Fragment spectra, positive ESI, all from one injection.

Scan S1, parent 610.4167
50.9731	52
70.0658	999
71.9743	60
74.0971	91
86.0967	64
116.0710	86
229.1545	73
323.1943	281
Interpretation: Fragments with one fitting formula: 116.0710 C5H10NO2+, 86.0967 C5H12N+. Elutes at 4.0 min.

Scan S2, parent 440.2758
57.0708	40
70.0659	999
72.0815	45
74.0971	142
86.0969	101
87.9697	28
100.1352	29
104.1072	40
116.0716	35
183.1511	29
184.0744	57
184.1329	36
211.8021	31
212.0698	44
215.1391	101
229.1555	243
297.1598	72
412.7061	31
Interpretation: Ion C22H38N3O6+, likely [M+H]+ of C22H37N3O6; structure open. Estimated probability 0.82. Elutes at 4.0 min.
Assigned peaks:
  57.0708: C4H9+
  70.0659: C4H8N+
  72.0815: C4H10N+
  74.0971: C4H12N+
  86.0969: C5H12N+
  104.1072: C5H14NO+
  215.1391: C10H19N2O3+
  229.1555: C11H21N2O3+

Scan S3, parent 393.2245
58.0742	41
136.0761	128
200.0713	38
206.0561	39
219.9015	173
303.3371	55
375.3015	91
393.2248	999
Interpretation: Best ion formula, uncertain: C20H34NaO6+. This ion alone may not settle the call. Elutes at 4.1 min.

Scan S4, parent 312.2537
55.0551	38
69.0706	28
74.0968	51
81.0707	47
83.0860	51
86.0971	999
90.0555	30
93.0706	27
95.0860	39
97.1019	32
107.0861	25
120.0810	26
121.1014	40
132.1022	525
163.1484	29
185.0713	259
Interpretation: Likely the lipid FA 12:1 amide of leucine (C18H33NO3, [M+H]+). Estimated probability 0.77. Elutes at 4.1 min.
Assigned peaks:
  74.0968: C4H12N+
  81.0707: C6H9+
  83.0860: C6H11+
  86.0971: C5H12N+
  121.1014: C9H13+
  132.1022: C6H14NO2+

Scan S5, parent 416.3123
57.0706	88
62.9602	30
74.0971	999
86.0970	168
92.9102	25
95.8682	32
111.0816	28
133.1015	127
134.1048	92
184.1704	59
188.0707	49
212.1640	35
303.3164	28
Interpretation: Fragments with one fitting formula: 133.1015 C10H13+, 86.0970 C5H12N+. Elutes at 4.1 min.

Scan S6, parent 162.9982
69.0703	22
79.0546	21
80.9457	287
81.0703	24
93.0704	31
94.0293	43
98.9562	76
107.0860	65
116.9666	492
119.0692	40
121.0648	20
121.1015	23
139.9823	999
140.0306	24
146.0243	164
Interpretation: Reads as inorganic or metal-containing ion. Estimated probability 0.80. Elutes at 4.1 min.

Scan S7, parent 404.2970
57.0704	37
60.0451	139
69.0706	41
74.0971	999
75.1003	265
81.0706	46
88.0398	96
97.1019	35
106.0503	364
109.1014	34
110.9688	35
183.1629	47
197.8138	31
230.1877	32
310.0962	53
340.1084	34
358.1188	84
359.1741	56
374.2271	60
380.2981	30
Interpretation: Fragments with one fitting formula: 106.0503 C3H8NO3+, 88.0398 C3H6NO2+. Elutes at 4.1 min.

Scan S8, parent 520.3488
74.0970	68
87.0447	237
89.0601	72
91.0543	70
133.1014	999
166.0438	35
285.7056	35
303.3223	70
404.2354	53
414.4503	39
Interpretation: Best ion formula, uncertain: C26H50NO9+. Estimated probability 0.68. Elutes at 4.1 min.
Assigned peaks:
  87.0447: C4H7O2+
  89.0601: C4H9O2+
  91.0543: C7H7+
  133.1014: C10H13+

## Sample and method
Source: Bacillus subtilis
Study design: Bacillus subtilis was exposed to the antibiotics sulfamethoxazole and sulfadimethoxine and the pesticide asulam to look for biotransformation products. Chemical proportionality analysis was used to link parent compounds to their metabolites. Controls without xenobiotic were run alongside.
Treatment: asulam
Title: ChemProp2-Xenobiotic Metabolism
